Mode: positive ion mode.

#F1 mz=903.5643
- TOP (> 50 %): 625.269 / 903.565 [C55H75N4O7+ precursor]
- HIGH (20–50 %): 537.251 [C32H33N4O4+] / 538.260 / 565.247 [C33H33N4O5+] / 626.269 [C35H38N4O7+•] / 885.558 / 886.563 [C55H74N4O6+•]
- MID (5–20 %): 503.243 / 504.247 / 521.253 / 539.260 / 566.250 [C35H36NO6+] / 567.249 / 581.275 [C34H37N4O5+] / 582.281 [C36H40NO6+] / 607.255 [C35H35N4O6+] / 608.260 [C37H38NO7+] / 624.262 / 627.268 / 887.555 / 901.598
Interpretation: Tentative composition C55H75N4O7+. This spectrum alone may not be enough to confirm it. Eluted at 668 s.

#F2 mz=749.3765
- TOP (> 50 %): 523.360
- HIGH (20–50 %): 524.364
- MID (5–20 %): 211.098 / 285.128 / 353.268 / 525.365 / 579.284 [C27H47O11S+ (C7H15NaO3 lost)] / 749.378 [C34H62NaO14S+ precursor]
- LOW (≤ 5 %): 267.124 [C11H23O5S+] / 505.359 / 746.429 / 747.457
Interpretation: Tentatively the lipid SQDG 25:1;O2 (C34H62O14S, [M+Na]+). This ion alone may not settle the call. Eluted at 446 s.

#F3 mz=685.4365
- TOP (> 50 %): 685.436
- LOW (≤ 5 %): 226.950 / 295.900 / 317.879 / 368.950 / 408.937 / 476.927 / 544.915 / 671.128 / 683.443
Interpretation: Tentative composition C42H63NaO4P+. This ion alone may not settle the call. Eluted at 705 s.

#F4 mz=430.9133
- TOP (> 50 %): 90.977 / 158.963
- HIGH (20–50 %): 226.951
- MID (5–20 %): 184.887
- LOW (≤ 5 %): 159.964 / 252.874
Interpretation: Reads as inorganic or metal-containing ion. Eluted at 790 s.

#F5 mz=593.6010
- TOP (> 50 %): 310.308 [C20H40NO+]
- HIGH (20–50 %): 311.315 / 327.338 [C20H43N2O+]
- MID (5–20 %): 195.967 / 263.956 / 309.325 [C20H41N2+] / 328.338 / 368.954 / 386.957 / 436.943 / 593.600 [C38H77N2O2+ precursor]
Interpretation: [M+H]+ of C38H76N2O2; probably CCCCCCCCCCCCCCCCCC(=O)NCCNC(=O)CCCCCCCCCCCCCCCCC or a near isomer. Class: Fatty Acyls. Eluted at 718 s.
Ranked candidates for C38H76N2O2 [M+H]+: CCCCCCCCCCCCCCCCCC(=O)NCCNC(=O)CCCCCCCCCCCCCCCCC: 0.74; not listed: 0.26

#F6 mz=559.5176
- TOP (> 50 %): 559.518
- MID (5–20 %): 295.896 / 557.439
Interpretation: Reads as inorganic or metal-containing ion. A better scan would help confirm this. Eluted at 750 s.

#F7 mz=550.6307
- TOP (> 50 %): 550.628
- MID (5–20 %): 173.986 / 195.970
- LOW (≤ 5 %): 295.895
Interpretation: Reads as inorganic or metal-containing ion. Eluted at 686 s.

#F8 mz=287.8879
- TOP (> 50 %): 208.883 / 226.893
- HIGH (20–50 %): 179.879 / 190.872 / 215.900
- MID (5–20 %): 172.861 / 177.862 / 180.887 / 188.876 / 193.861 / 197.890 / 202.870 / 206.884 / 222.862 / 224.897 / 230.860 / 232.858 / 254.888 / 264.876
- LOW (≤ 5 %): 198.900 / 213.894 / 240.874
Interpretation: Reads as inorganic or metal-containing ion. Eluted at 798 s.

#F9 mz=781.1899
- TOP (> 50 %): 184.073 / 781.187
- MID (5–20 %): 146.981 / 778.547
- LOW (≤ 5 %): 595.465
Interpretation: Reads as siloxane background ion. A better scan would help confirm this. Eluted at 628 s.

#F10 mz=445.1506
- TOP (> 50 %): 177.054 [C10H9O3+]
- HIGH (20–50 %): 145.028 [C9H5O2+]
- MID (5–20 %): 117.034 / 146.031 / 149.059 [C9H9O2+] / 178.057
- LOW (≤ 5 %): 251.088
Interpretation: [M+H]+ of C23H24O9; best candidate, uncertain: Diferuloyl glycerol, COc1cc(C=CC(=O)OCC(O)COC(=O)C=Cc2ccc(O)c(OC)c2)ccc1O. Class: Cinnamic acids and derivatives. Eluted at 311 s.
Ranked candidates for C23H24O9 [M+H]+: Diferuloyl glycerol, COc1cc(C=CC(=O)OCC(O)COC(=O)C=Cc2ccc(O)c(OC)c2)ccc1O: 0.61; 1,2-diferuloyl-glycerol, COc1cc(C=CC(=O)OCC(CO)OC(=O)C=Cc2ccc(O)c(OC)c2)ccc1O: 0.26; not listed: 0.13

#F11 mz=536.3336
- TOP (> 50 %): 184.073 [C5H15NO4P+]
- HIGH (20–50 %): 104.106 [C5H14NO+] / 518.323 [C26H49NO7P+ (H2O lost)]
- MID (5–20 %): 125.000 [C2H6O4P+] / 185.076 / 519.328 / 534.321
- LOW (≤ 5 %): 500.308 / 520.327 / 533.311 / 533.353
Interpretation: Likely formula C26H50NO8P ([M+H]+, ion C26H51NO8P+). Eluted at 349 s.

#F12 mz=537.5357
- TOP (> 50 %): 282.279 [C18H36NO+]
- HIGH (20–50 %): 283.282
- MID (5–20 %): 281.295 [C18H37N2+] / 299.305 [C18H39N2O+]
- LOW (≤ 5 %): 300.310 / 537.536 [C34H69N2O2+ precursor]
Interpretation: [M+H]+ of C34H68N2O2; a weak lead is N-[2-(hexadecanoylamino)ethyl]hexadecanamide, CCCCCCCCCCCCCCCC(=O)NCCNC(=O)CCCCCCCCCCCCCCC or something close to it. Class: Fatty Acyls. Eluted at 719 s.
Ranked candidates for C34H68N2O2 [M+H]+: N-[2-(hexadecanoylamino)ethyl]hexadecanamide, CCCCCCCCCCCCCCCC(=O)NCCNC(=O)CCCCCCCCCCCCCCC: 0.68; not listed: 0.32

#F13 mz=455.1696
- TOP (> 50 %): 139.038 [C7H7O3+]
- HIGH (20–50 %): 289.070 [C15H13O6+ (C10H14O2 lost)]
- MID (5–20 %): 111.008 [C5H3O3+] / 140.043 / 147.043 [C9H7O2+] / 151.038 [C8H7O3+] / 153.018 [C7H5O4+] / 163.039 [C9H7O3+] / 164.044 / 290.074
- LOW (≤ 5 %): 121.099 / 123.042 / 179.067 / 205.047
Interpretation: Tentative composition C25H27O8+. Eluted at 263 s.

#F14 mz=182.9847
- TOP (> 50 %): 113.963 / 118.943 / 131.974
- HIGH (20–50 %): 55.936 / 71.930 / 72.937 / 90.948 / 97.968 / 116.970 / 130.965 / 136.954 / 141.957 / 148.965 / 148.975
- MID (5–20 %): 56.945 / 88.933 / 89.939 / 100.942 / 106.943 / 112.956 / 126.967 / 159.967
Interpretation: Reads as inorganic or metal-containing ion. Eluted at 802 s.

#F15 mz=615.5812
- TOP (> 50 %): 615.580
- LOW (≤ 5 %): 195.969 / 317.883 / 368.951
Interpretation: Ion formula C38H76N2NaO2+; adduct and structure open. This ion alone may not settle the call. Eluted at 714 s.

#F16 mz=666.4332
- TOP (> 50 %): 184.073 [C5H15NO4P+]
- MID (5–20 %): 185.077 / 666.436 [C33H65NO10P+ precursor]
- LOW (≤ 5 %): 125.006 / 359.218 [C15H36O7P+]
Interpretation: Likely formula C33H64NO10P ([M+H]+, ion C33H65NO10P+). Eluted at 458 s.

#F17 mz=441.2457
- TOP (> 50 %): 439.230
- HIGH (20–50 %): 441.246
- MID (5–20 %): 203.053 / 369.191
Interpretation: Likely formula C21H38O8 ([M+Na]+, ion C21H38NaO8+). Eluted at 263 s.

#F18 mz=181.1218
- TOP (> 50 %): 91.054 [C7H7+ (C4H10O2 lost)] / 93.070 [C7H9+ (C4H8O2 lost)] / 105.070 [C8H9+ (C3H8O2 lost)] / 107.085 [C8H11+ (C3H6O2 lost)] / 135.116 [C10H15+ (CH2O2 lost)]
- HIGH (20–50 %): 79.055 [C6H7+ (C5H10O2 lost)] / 95.085 [C7H11+ (C4H6O2 lost)] / 119.085 [C9H11+ (C2H6O2 lost)] / 121.065 [C8H9O+ (C3H8O lost)] / 121.101 [C9H13+ (C2H4O2 lost)] / 145.101 [C11H13+ (2 H2O lost)] / 163.111 [C11H15O+ (H2O lost)] / 181.122 [C11H17O2+ precursor]
- MID (5–20 %): 81.070 [C6H9+ (C5H8O2 lost)] / 95.049 [C6H7O+ (C5H10O lost)] / 97.065 [C6H9O+ (C5H8O lost)] / 111.044 [C6H7O2+ (C5H10 lost)] / 120.090 / 130.077 [C10H10+•] / 135.079 [C9H11O+ (C2H6O lost)] / 139.075 [C8H11O2+ (C3H6 lost)] / 148.089
Interpretation: [M+H]+ of C11H16O2, probably Dihydroactinidiolide, CC1(C)CCCC2(C)OC(=O)C=C12. Class: Benzofurans. Eluted at 308 s.
Ranked candidates for C11H16O2 [M+H]+: Dihydroactinidiolide, CC1(C)CCCC2(C)OC(=O)C=C12: 0.80; not listed: 0.20

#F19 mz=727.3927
- TOP (> 50 %): 227.127 [C12H19O4+] / 245.136 / 313.274 [C19H37O3+]
- HIGH (20–50 %): 189.113 [C9H17O4+] / 314.278 / 483.369 [C28H51O6+]
- MID (5–20 %): 97.099 / 109.099 / 125.094 / 171.101 [C9H15O3+] / 228.130 / 239.237 [C16H31O+] / 246.136 / 453.142 [C18H29O11S+] / 471.144 / 484.370 / 539.278 / 725.427
- LOW (≤ 5 %): 190.115
Interpretation: Tentatively the lipid SQDG 25:1;O2 (C34H62O14S, [M+H]+). Eluted at 446 s.

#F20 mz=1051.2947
- TOP (> 50 %): 147.043 [C9H7O2+] / 303.050 [C15H11O7+] / 309.097 [C15H17O7+]
- MID (5–20 %): 127.038 [C6H7O3+] / 145.049 [C6H9O4+] / 148.047 / 165.054 [C9H9O3+] / 291.087 [C15H15O6+] / 304.053 / 310.100 / 441.139 [C20H25O11+]
- LOW (≤ 5 %): 85.028 [C4H5O2+] / 129.055 / 163.061 / 261.077 / 279.086 [C14H15O6+]
Interpretation: Likely formula C47H54O27 ([M+H]+, ion C47H55O27+). Class: Flavonoids. Eluted at 262 s.
Ranked candidates for C47H54O27 [M+H]+: Camelliquercetiside A, CC1OC(OCC2OC(Oc3c(-c4ccc(O)c(O)c4)oc4cc(O)cc(O)c4c3=O)C(OC(=O)C=Cc3ccc(O)cc3)C(OC3OCC(O)C(O)C3O)C2O)C(O)C(OC2OC(CO)C(O)C(O)C2O)C1O: 0.11; not listed: 0.89

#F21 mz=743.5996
- TOP (> 50 %): 743.597 [C48H80NaO4+ precursor]
- HIGH (20–50 %): 335.218 [C18H32NaO4+]
- MID (5–20 %): 237.983 / 333.202 [C18H30NaO4+] / 334.209 / 336.222 / 741.484 / 741.575
Interpretation: Tentative composition C48H80NaO4+. Eluted at 715 s.

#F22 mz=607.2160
- TOP (> 50 %): 410.136 [C23H22O7+•] / 607.214 [C31H36NaO11+ precursor]
- MID (5–20 %): 151.036 [C6H8NaO3+] / 301.069 / 395.110 / 411.137 / 412.146 / 423.157 / 428.147 / 527.335
- LOW (≤ 5 %): 137.061 / 139.039 [C7H7O3+] / 147.046 / 165.057 / 327.126 [C12H23O10+] / 528.336
Interpretation: Likely formula C31H36O11 ([M+Na]+, ion C31H36NaO11+). Eluted at 292 s.
Ranked candidates for C31H36O11 [M+Na]+: buddlenol B, COc1cc(C(O)C(CO)Oc2c(OC)cc(C3Oc4c(OC)cc(C=CCO)cc4C3CO)cc2OC)ccc1O: 0.25; Hedyotol C, COc1cc(C(O)C(CO)Oc2c(OC)cc(C3OCC4C(c5ccc(O)c(OC)c5)OCC34)cc2OC)ccc1O: 0.23; not listed: 0.52

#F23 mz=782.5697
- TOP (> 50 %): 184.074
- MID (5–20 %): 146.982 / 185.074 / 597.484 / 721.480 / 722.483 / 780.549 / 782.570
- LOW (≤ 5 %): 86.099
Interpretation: Tentative composition C44H81NO8P+. Class: Glycerophospholipids. Eluted at 627 s.

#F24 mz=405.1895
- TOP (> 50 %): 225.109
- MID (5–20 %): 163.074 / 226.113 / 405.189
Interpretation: Ion formula C22H29O7+; adduct and structure open. A better scan would help confirm this. Some main peaks are unassigned, so the spectrum may be mixed. Eluted at 316 s.

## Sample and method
Source given for the study: food metagenome
Instrument: maXis
Material: food and beverage
Method: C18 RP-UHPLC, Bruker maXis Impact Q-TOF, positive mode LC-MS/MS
Extract: ethanol
Data set: Global Foodomics dataset 3500
